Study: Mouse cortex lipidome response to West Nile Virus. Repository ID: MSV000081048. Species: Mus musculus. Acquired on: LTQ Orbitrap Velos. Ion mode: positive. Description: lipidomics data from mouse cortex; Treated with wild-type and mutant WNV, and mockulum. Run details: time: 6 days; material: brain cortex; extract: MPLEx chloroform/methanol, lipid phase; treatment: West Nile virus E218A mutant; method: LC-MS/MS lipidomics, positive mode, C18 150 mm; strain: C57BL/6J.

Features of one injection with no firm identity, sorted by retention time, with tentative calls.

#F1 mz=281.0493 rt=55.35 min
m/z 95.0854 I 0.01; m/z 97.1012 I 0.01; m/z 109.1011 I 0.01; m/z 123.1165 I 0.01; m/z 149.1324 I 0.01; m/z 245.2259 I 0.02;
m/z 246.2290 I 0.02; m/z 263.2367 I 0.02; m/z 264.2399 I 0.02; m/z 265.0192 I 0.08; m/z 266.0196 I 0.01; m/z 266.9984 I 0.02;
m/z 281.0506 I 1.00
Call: Small ions: 95.0854 C7H11+.

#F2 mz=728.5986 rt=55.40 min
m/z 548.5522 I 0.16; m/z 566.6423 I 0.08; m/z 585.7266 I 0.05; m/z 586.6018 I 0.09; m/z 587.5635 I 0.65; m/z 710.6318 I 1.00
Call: Ion formula C42H82NO8+; adduct and structure open. A better scan would help confirm this. Some main peaks are unassigned, so the spectrum may be mixed.

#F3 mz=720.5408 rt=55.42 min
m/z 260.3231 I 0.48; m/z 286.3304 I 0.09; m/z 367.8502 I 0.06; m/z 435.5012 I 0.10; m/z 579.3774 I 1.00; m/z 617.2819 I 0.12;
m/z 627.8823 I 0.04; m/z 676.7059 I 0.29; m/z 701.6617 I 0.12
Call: Best ion formula, uncertain: C39H77NO8P+. The selected precursor is its M+2 isotope peak.

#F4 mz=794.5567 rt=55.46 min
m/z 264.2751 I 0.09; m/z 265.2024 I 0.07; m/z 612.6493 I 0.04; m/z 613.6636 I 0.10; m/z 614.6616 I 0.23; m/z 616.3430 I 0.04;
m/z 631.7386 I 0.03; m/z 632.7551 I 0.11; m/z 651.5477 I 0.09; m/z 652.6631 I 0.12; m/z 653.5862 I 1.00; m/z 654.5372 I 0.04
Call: Best ion formula, uncertain: C45H79NO8P+. The selected precursor is its M+2 isotope peak.

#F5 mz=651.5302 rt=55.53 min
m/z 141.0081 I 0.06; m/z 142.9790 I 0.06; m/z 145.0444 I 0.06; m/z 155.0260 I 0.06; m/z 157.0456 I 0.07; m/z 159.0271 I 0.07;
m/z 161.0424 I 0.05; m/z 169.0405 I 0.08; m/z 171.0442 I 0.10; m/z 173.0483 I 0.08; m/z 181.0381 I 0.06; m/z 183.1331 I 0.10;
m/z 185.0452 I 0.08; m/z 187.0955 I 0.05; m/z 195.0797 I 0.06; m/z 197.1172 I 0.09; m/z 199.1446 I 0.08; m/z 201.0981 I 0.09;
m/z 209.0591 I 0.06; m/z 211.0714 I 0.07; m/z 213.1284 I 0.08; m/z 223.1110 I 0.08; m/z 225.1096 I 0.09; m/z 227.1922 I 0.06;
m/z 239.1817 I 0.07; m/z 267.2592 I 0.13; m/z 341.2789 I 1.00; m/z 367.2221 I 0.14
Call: Ion formula C43H71O4+; adduct and structure open. A better scan would help confirm this. Some main peaks are unassigned, so the spectrum may be mixed.

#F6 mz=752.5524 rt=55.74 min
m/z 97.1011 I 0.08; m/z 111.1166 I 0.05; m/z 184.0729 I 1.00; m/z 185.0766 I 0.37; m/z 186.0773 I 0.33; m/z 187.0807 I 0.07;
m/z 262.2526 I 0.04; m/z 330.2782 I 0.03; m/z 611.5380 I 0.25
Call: Peaks explained: 611.5380 C41H71O3+, 184.0729 C5H15NO4P+, 111.1166 C8H15+, 97.1011 C7H13+. Best ion formula, uncertain: C43H79NO7P+.

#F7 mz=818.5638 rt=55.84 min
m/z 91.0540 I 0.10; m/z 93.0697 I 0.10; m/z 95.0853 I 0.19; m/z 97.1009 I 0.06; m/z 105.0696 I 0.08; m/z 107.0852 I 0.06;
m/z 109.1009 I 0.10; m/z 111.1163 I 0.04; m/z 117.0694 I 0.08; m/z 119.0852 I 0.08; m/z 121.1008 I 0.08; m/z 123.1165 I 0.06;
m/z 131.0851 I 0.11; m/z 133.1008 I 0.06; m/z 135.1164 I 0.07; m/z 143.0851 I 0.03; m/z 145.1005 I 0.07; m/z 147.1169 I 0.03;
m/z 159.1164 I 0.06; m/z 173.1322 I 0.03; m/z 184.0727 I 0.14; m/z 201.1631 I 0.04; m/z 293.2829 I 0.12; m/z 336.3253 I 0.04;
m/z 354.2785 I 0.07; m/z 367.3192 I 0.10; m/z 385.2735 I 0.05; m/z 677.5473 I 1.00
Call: Precursor loses C2H8NO4P to 677.5473. Ion formula C47H81NO8P+; adduct and structure open.

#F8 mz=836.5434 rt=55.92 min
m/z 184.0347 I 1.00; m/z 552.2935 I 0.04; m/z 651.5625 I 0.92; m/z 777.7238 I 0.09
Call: Best ion formula, uncertain: C46H79NO10P+. A better scan would help confirm this.

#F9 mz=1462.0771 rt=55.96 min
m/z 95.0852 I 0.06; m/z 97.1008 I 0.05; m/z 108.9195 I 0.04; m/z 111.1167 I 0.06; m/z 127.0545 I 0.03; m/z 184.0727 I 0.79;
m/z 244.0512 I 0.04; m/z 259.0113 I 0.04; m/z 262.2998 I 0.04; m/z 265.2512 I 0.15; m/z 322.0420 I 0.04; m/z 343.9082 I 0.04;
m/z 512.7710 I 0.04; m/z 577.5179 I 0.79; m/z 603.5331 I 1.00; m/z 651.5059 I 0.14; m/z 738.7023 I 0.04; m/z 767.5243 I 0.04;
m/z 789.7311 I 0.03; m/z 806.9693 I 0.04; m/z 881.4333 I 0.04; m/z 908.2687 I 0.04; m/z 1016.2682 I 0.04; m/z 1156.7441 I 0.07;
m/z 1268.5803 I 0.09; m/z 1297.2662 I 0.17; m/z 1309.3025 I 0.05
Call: Small ions: 111.1167 C8H15+, 95.0852 C7H11+.

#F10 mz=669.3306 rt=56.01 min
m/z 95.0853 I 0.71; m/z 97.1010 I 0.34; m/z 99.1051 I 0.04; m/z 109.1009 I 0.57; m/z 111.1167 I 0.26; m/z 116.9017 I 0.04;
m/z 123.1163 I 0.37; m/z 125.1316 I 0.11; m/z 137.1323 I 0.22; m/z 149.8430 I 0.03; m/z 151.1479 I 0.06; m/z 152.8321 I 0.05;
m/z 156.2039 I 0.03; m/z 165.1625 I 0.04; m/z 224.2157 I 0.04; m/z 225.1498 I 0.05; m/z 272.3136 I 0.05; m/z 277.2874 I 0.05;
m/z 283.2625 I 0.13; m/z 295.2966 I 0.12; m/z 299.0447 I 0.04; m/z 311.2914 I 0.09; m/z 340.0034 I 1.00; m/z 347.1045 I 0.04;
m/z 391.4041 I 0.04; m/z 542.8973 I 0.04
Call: Small ions: 123.1163 C9H15+, 109.1009 C8H13+, 95.0853 C7H11+.

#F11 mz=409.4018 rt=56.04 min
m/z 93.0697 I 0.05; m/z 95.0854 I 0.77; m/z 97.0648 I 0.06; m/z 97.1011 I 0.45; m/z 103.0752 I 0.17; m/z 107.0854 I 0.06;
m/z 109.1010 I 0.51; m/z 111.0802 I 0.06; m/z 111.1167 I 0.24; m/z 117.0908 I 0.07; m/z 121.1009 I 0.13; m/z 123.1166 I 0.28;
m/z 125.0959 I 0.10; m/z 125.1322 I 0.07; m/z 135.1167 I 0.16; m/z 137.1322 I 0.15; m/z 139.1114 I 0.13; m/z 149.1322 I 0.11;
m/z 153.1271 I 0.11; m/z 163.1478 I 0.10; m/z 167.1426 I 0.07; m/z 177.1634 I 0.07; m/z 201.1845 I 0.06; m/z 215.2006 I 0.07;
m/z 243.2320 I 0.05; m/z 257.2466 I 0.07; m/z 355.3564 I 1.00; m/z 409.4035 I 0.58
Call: Small ions: 109.1010 C8H13+, 97.1011 C7H13+, 95.0854 C7H11+. Formula candidates: C27H53O2+ (100% of fragment height). The first would be C27H52O2 as [M+H]+.

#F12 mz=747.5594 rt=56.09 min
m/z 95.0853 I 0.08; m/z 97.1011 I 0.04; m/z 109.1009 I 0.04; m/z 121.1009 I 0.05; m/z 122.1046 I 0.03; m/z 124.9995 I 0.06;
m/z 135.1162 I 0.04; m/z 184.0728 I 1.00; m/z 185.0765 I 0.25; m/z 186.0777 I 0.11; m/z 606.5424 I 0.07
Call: Best ion formula, uncertain: C40H80N2O8P+. A better scan would help confirm this.

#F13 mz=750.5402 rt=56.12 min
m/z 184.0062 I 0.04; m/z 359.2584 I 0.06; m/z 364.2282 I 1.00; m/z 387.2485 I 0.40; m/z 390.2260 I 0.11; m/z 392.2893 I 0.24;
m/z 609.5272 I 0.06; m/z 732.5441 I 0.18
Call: Best ion formula, uncertain: C43H77NO7P+. A better scan would help confirm this.

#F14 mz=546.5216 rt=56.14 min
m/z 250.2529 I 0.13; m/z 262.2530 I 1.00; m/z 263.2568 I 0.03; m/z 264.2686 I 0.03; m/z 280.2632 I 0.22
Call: A weak lead: Cer 36:2;O2, C36H69NO3, [M+H-H2O]+.

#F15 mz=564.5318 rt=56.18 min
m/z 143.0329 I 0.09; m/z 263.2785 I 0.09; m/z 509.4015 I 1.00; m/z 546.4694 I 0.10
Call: Best ion formula, uncertain: C36H70NO3+. A better scan would help confirm this. Some main peaks are unassigned, so the spectrum may be mixed.
